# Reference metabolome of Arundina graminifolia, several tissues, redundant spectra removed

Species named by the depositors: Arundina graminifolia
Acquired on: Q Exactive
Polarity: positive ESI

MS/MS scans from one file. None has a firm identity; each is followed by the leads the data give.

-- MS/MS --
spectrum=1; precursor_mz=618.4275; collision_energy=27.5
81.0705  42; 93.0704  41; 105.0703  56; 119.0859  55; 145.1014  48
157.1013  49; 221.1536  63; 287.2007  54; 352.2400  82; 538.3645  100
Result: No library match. No formula scored well. Small ions: 157.1013 C12H13+, 145.1014 C11H13+, 119.0859 C9H11+, 105.0703 C8H9+, 93.0704 C7H9+, 81.0705 C6H9+.

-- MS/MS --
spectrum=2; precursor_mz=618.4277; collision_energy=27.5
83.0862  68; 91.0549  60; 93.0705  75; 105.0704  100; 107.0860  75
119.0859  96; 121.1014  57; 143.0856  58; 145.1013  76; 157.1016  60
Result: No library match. No formula scored well. Small ions: 157.1016 C12H13+, 145.1013 C11H13+, 143.0856 C11H11+, 121.1014 C9H13+, 119.0859 C9H11+, 107.0860 C8H11+, 105.0704 C8H9+, 93.0705 C7H9+, 91.0549 C7H7+, 83.0862 C6H11+. Often a marker: 91.0549 (benzyl or tropylium); isomers are possible.

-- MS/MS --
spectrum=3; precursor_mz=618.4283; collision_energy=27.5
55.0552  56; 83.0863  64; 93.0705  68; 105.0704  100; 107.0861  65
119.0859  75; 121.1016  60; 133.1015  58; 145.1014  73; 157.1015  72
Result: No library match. Ranked ion formulas (unconfirmed): C36H61NO5P+, score 0.11. Small ions: 157.1015 C12H13+, 145.1014 C11H13+, 133.1015 C10H13+, 121.1016 C9H13+, 119.0859 C9H11+, 107.0861 C8H11+, 105.0704 C8H9+, 93.0705 C7H9+.

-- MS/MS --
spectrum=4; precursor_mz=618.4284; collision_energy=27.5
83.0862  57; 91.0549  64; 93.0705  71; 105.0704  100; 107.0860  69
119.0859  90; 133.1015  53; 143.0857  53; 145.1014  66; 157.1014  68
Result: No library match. Ranked ion formulas (unconfirmed): C36H61NO5P+, score 0.19. Small ions: 157.1014 C12H13+, 145.1014 C11H13+, 143.0857 C11H11+, 133.1015 C10H13+, 119.0859 C9H11+, 107.0860 C8H11+, 105.0704 C8H9+, 93.0705 C7H9+, 91.0549 C7H7+, 83.0862 C6H11+. Often a marker: 91.0549 (benzyl or tropylium); isomers are possible.

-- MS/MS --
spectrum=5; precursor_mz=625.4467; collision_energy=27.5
67.0551  68 "C5H7+"; 69.0707  84 "C5H9+"; 79.0551  66 "C6H7+"; 81.0706  87 "C6H9+"; 91.0549  69 "C7H7+"
95.0862  57 "C7H11+"; 105.0704  84 "C8H9+"; 119.0859  56 "C9H11+"; 607.4366  68 "C39H59O5+"; 625.4472  100 "precursor"
Result: Ion formula probably C39H61O6+. Estimated probability 0.81.

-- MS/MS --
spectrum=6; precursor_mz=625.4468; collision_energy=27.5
67.0551  58 "C5H7+"; 69.0707  32 "C5H9+"; 79.0550  56 "C6H7+"; 81.0706  52 "C6H9+"; 91.0549  40 "C7H7+"
93.0705  53 "C7H9+"; 95.0861  33 "C7H11+"; 107.0860  30 "C8H11+"; 291.1956  100 "C18H27O3+"; 625.4467  85 "precursor"
Result: Ion formula probably C39H61O6+. Estimated probability 0.56.

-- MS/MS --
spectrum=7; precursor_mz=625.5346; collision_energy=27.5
67.0551  46 "C5H7+"; 81.0706  97 "C6H9+"; 93.0705  73 "C7H9+"; 95.0862  100 "C7H11+"; 105.0704  59 "C8H9+"
107.0860  77 "C8H11+"; 109.1016  60 "C8H13+"; 119.0860  58 "C9H11+"; 121.1015  50 "C9H13+"; 625.5354  79 "precursor"
Result: Ion formula probably C45H69O+. Estimated probability 0.58.

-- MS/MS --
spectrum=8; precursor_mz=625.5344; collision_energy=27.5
81.0706  100 "C6H9+"; 93.0705  56 "C7H9+"; 95.0861  75 "C7H11+"; 105.0703  50 "C8H9+"; 107.0860  68 "C8H11+"
109.1016  53 "C8H13+"; 119.0859  47 "C9H11+"; 121.1015  43 "C9H13+"; 133.1013  35 "C10H13+"; 625.5339  71 "precursor"
Result: Ion formula probably C45H69O+. Estimated probability 0.58.

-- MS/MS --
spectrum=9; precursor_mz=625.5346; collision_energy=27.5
81.0706  100 "C6H9+"; 93.0705  65 "C7H9+"; 95.0861  88 "C7H11+"; 105.0705  65 "C8H9+"; 107.0860  68 "C8H11+"
109.1016  64 "C8H13+"; 119.0859  65 "C9H11+"; 121.1015  61 "C9H13+"; 133.1013  47 "C10H13+"; 625.5341  95 "precursor"
Result: Ion formula probably C45H69O+. Estimated probability 0.58.

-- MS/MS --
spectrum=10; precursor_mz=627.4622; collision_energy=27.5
67.0551  79 "C5H7+"; 79.0550  59 "C6H7+"; 81.0706  100 "C6H9+"; 91.0549  64 "C7H7+"; 93.0705  65 "C7H9+"
95.0861  62 "C7H11+"; 105.0704  54 "C8H9+"; 219.1745  59 "C15H23O+"; 275.2009  50 "C18H27O2+"; 335.2582  47 "C21H35O3+"
Result: Ion formula probably C39H63O6+.

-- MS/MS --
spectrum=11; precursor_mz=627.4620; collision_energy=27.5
67.0551  98 "C5H7+"; 79.0550  79 "C6H7+"; 81.0706  100 "C6H9+"; 91.0549  76 "C7H7+"; 93.0705  76 "C7H9+"
95.0862  68 "C7H11+"; 105.0704  55 "C8H9+"; 107.0860  45 "C8H11+"; 275.2006  49 "C18H27O2+"; 335.2582  47 "C21H35O3+"
Result: Ion formula probably C39H63O6+.

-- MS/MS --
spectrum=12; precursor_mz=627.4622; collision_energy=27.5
67.0551  73 "C5H7+"; 79.0550  58 "C6H7+"; 81.0706  100 "C6H9+"; 91.0548  59 "C7H7+"; 93.0705  63 "C7H9+"
95.0861  60 "C7H11+"; 105.0704  68 "C8H9+"; 275.2008  69 "C18H27O2+"; 335.2583  82 "C21H35O3+"; 609.4514  50 "C39H61O5+"
Result: Ion formula probably C39H63O6+.

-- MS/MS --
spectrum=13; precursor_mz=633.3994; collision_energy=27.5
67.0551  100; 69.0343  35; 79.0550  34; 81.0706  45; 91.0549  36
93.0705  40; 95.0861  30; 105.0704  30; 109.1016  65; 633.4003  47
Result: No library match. No formula scored well. Small ions: 109.1016 C8H13+, 105.0704 C8H9+, 95.0861 C7H11+, 93.0705 C7H9+, 91.0549 C7H7+, 81.0706 C6H9+, 79.0550 C6H7+. Often a marker: 91.0549 (benzyl or tropylium); isomers are possible.

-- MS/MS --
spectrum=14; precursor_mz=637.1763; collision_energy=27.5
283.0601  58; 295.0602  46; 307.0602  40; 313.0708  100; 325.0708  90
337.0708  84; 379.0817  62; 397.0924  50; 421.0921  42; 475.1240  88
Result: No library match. No formula scored well. Precursor loses C6H10O5 to 475.1240, C12H20O10 to 313.0708.

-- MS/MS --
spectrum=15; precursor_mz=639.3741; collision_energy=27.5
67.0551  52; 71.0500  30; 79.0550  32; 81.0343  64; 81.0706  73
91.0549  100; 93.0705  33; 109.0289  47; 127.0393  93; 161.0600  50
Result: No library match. No formula scored well. Small ions: 127.0393 C6H7O3+, 109.0289 C6H5O2+, 93.0705 C7H9+, 91.0549 C7H7+. Often a marker: 91.0549 (benzyl or tropylium); isomers are possible.

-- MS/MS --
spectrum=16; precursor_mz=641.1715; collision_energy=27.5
85.0291  7 "C4H5O2+"; 153.0185  5 "C7H5O4+"; 302.0423  11 "C15H10O7+•"; 317.0656  100 "C16H13O7+"; 479.1184  6 "C22H23O12+"
Result: Likely formula C28H32O17 ([M+H]+, ion C28H33O17+). Estimated probability 0.99.
Possible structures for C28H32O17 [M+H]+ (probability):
30% Isorhamnetin 3-gentiobioside, COc1cc(-c2oc3cc(O)cc(O)c3c(=O)c2OC2OC(COC3OC(CO)C(O)C(O)C3O)C(O)C(O)C2O)ccc1O
9% Isorhamnetin 3-sophoroside, COc1cc(-c2oc3cc(O)cc(O)c3c(=O)c2OC2OC(CO)C(O)C(O)C2OC2OC(CO)C(O)C(O)C2O)ccc1O
3% RH-Mpap, COc1cc(O)c2c(=O)c(OC3OC(CO)C(O)C(O)C3OC3OC(CO)C(O)C(O)C3O)c(-c3ccc(O)c(O)c3)oc2c1
58% not listed

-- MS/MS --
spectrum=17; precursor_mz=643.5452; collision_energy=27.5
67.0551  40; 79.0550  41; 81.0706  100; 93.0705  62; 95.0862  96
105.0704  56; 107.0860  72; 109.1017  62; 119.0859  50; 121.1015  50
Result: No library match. No formula scored well. Small ions: 121.1015 C9H13+, 119.0859 C9H11+, 109.1017 C8H13+, 107.0860 C8H11+, 105.0704 C8H9+, 95.0862 C7H11+, 93.0705 C7H9+.

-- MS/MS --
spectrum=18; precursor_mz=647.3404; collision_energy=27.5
67.0550  1 "C5H7+"; 81.0344  1 "C5H5O+"; 81.0705  1 "C6H9+"; 91.0548  1 "C7H7+"; 105.0701  1 "C8H9+"
219.1765  1; 243.0841  1 "C9H16NaO6+"; 429.2642  2 "C26H37O5+"; 485.2892  2 "C27H42NaO6+"; 647.3404  100 "precursor"
Result: Ion formula probably C33H52NaO11+. Estimated probability 0.71.

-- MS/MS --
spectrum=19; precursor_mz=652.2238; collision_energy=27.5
81.0342  19 "C5H5O+"; 85.0291  45 "C4H5O2+"; 91.0549  100 "C7H7+"; 109.0288  34 "C6H5O2+"; 127.0392  83 "C6H7O3+"
145.0495  30 "C6H9O4+"; 161.0598  37 "C10H9O2+"; 171.0442  22 "C11H7O2+"; 179.0704  33 "C10H11O3+"; 187.0603  34 "C8H11O5+"
Result: Tentatively CC(=O)OC1C(OC(CC(=O)O)(Cc2ccccc2)C(=O)O)OC(COC(=O)C(O)(CC(=O)O)Cc2ccccc2)C(O)C1O or a related isomer (C30H34O15, [M+NH4]+). Estimated probability 0.50.

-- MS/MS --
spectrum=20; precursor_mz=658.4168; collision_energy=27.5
67.0551  18 "C5H7+"; 79.0550  22 "C6H7+"; 81.0706  100 "C6H9+"; 93.0705  17 "C7H9+"; 95.0861  16 "C7H11+"
107.0861  10 "C8H11+"; 201.1124  43 "C10H17O4+"; 261.2220  12 "C18H29O+"; 335.2582  46 "C21H35O3+"; 461.3263  27 "C28H45O5+"
Result: Likely formula C34H56O11 ([M+NH4]+, ion C34H60NO11+). Estimated probability 0.87.

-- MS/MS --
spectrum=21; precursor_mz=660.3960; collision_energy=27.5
67.0551  37 "C5H7+"; 79.0550  24 "C6H7+"; 81.0706  52 "C6H9+"; 91.0548  14 "C7H7+"; 93.0705  32 "C7H9+"
95.0861  13 "C7H11+"; 107.0860  19 "C8H11+"; 149.1327  15 "C11H17+"; 269.1749  52 "C15H25O4+"; 463.3056  100 "C27H43O6+"
Result: Likely formula C33H54O12 ([M+NH4]+, ion C33H58NO12+). Estimated probability 0.81.

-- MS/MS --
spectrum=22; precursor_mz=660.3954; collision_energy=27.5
67.0551  40 "C5H7+"; 69.0707  13 "C5H9+"; 79.0550  23 "C6H7+"; 81.0706  52 "C6H9+"; 85.0291  13 "C4H5O2+"
91.0548  17 "C7H7+"; 93.0704  36 "C7H9+"; 107.0860  18 "C8H11+"; 269.1749  65 "C15H25O4+"; 463.3055  100 "C27H43O6+"
Result: Likely formula C33H54O12 ([M+NH4]+, ion C33H58NO12+). Estimated probability 0.81.

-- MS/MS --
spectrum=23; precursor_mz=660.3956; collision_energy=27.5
67.0551  28 "C5H7+"; 79.0550  19 "C6H7+"; 81.0706  40 "C6H9+"; 91.0549  17 "C7H7+"; 93.0705  26 "C7H9+"
95.0861  11 "C7H11+"; 107.0859  17 "C8H11+"; 269.1749  27 "C15H25O4+"; 445.2953  13; 463.3057  100 "C27H43O6+"
Result: Likely formula C33H54O12 ([M+NH4]+, ion C33H58NO12+). Estimated probability 0.81.

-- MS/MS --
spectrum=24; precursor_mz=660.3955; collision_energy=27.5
67.0551  32 "C5H7+"; 69.0708  12 "C5H9+"; 79.0550  20 "C6H7+"; 81.0706  45 "C6H9+"; 93.0705  32 "C7H9+"
95.0861  12 "C7H11+"; 107.0860  18 "C8H11+"; 149.1327  18 "C11H17+"; 269.1750  54 "C15H25O4+"; 463.3057  100 "C27H43O6+"
Result: Likely formula C33H54O12 ([M+NH4]+, ion C33H58NO12+). Estimated probability 0.81.

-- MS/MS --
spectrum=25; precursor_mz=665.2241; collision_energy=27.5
133.0287  7 "C8H5O2+"; 135.0442  6 "C8H7O2+"; 137.0598  43 "C8H9O2+"; 149.0234  7 "C8H5O3+"; 161.0598  6 "C10H9O2+"
163.0391  100 "C9H7O3+"; 175.0755  13 "C11H11O2+"; 291.1015  5 "C19H15O3+"; 311.1279  10 "C19H19O4+"; 323.1278  5 "C20H19O4+"
Result: Ion formula probably C35H37O13+. Estimated probability 0.68.

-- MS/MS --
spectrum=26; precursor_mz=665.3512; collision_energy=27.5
61.0294  4 "C2H5O2+"; 67.0551  5 "C5H7+"; 73.0291  3 "C3H5O2+"; 81.0706  6 "C6H9+"; 85.0291  3 "C4H5O2+"
93.0705  5 "C7H9+"; 97.0291  3 "C5H5O2+"; 149.1327  3 "C11H17+"; 453.2097  15 "C21H34NaO9+"; 665.3510  100 "precursor"
Result: Likely formula C33H54O12 ([M+Na]+, ion C33H54NaO12+). Estimated probability 0.78.

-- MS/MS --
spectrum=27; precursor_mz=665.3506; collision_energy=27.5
61.0293  3 "C2H5O2+"; 67.0550  4 "C5H7+"; 79.0549  3 "C6H7+"; 81.0705  5 "C6H9+"; 85.0291  3 "C4H5O2+"
91.0397  3 "C3H7O3+"; 93.0705  4 "C7H9+"; 97.0290  3 "C5H5O2+"; 453.2093  15 "C21H34NaO9+"; 665.3508  100 "precursor"
Result: Likely formula C33H54O12 ([M+Na]+, ion C33H54NaO12+). Estimated probability 0.78.

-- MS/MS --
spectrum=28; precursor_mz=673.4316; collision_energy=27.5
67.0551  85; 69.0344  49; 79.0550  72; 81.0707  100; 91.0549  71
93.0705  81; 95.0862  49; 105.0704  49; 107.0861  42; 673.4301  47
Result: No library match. No formula scored well. Small ions: 107.0861 C8H11+, 105.0704 C8H9+, 95.0862 C7H11+, 93.0705 C7H9+, 91.0549 C7H7+. Often a marker: 91.0549 (benzyl or tropylium); isomers are possible.

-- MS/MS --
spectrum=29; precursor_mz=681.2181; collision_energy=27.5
122.0367  9; 137.0599  100 "C8H9O2+"; 161.0600  30 "C10H9O2+"; 199.0759  13 "C13H11O2+"; 203.0860  12 "C16H11+"
231.0806  18 "C17H11O+"; 259.0759  14 "C18H11O2+"; 260.0832  9; 291.1017  46 "C19H15O3+"; 323.1281  41 "C20H19O4+"
Result: Ion formula probably C35H37O14+. Estimated probability 0.50.

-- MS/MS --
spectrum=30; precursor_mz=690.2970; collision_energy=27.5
71.0500  15 "C4H7O+"; 81.0342  9 "C5H5O+"; 81.0706  20 "C6H9+"; 85.0291  9 "C4H5O2+"; 93.0705  12 "C7H9+"
107.0860  11 "C8H11+"; 109.0288  14 "C6H5O2+"; 127.0393  18 "C6H7O3+"; 135.1170  24 "C10H15+"; 153.1275  100 "C10H17O+"
Result: Ion formula probably C31H48NO16+. Estimated probability 0.83.

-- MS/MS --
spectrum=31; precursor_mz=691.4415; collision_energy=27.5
67.0551  85 "C5H7+"; 79.0549  57 "C6H7+"; 81.0342  47 "C5H5O+"; 81.0706  100 "C6H9+"; 91.0548  40 "C7H7+"
93.0705  73 "C7H9+"; 95.0861  61 "C7H11+"; 107.0860  38 "C8H11+"; 335.2581  46 "C21H35O3+"; 529.3893  69 "C33H53O5+"
Result: Ion formula probably C39H63O10+. Estimated probability 0.56.

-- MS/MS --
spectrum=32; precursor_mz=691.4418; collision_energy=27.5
67.0551  83 "C5H7+"; 69.0343  30 "C4H5O+"; 79.0550  64 "C6H7+"; 81.0342  58 "C5H5O+"; 81.0706  100 "C6H9+"
91.0549  44 "C7H7+"; 93.0705  65 "C7H9+"; 95.0861  42 "C7H11+"; 107.0861  32 "C8H11+"; 503.3733  34 "C31H51O5+"
Result: Ion formula probably C39H63O10+. Estimated probability 0.56.

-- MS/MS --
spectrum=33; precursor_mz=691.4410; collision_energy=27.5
67.0551  80 "C5H7+"; 79.0550  54 "C6H7+"; 81.0342  41 "C5H5O+"; 81.0706  100 "C6H9+"; 91.0549  54 "C7H7+"
93.0705  63 "C7H9+"; 95.0861  46 "C7H11+"; 105.0704  36 "C8H9+"; 107.0860  39 "C8H11+"; 119.0859  29 "C9H11+"
Result: Ion formula probably C39H63O10+. Estimated probability 0.56.

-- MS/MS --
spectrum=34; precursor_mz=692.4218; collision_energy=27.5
67.0551  55 "C5H7+"; 79.0550  26 "C6H7+"; 81.0706  87 "C6H9+"; 91.0548  21 "C7H7+"; 93.0704  38 "C7H9+"
107.0859  23 "C8H11+"; 149.1326  20 "C11H17+"; 437.2900  46 "C25H41O6+"; 463.3056  100; 495.3318  40 "C28H47O7+"
Result: Ion formula probably C34H62NO13+. Estimated probability 0.63.
